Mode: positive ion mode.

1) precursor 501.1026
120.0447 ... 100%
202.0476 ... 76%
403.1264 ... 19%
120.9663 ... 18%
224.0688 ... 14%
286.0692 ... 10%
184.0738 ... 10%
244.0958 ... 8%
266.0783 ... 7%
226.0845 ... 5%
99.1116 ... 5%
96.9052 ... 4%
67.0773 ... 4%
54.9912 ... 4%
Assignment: Precursor loses H3PO4 to 403.1264. Tentative formulas, best first: C22H23ClN2NaO8+, score 0.09. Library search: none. Eluted at 10.3 min.

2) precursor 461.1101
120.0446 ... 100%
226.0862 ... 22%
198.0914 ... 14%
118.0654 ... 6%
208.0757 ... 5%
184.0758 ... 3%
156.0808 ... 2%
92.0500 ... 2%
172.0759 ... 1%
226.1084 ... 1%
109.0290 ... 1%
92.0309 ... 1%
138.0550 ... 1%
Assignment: Fragments with one fitting formula: 118.0654 C8H8N+. Tentative formulas, best first: C13H26N4O10PS+, score 0.16. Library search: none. Eluted at 10.4 min.

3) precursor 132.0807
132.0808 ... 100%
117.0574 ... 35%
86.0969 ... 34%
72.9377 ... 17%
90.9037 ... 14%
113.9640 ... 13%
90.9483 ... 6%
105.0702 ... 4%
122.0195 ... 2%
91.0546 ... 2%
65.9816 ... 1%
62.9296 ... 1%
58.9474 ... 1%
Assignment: Composition C9H10N+; not identified further. Eluted at 10.4 min.

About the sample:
Sample origin: Caenorhabditis elegans
Acquired on: Q Exactive HF
Sample: method: MS2 acquisition: top5; genotype: wild type (N2); material: worm body (endo-metabolome)
Study: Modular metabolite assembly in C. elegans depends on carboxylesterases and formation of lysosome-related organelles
Tags: metabolomics, C. elegans, carboxylesterase, biosynthesis, Lysosome related organelles, Gut granules
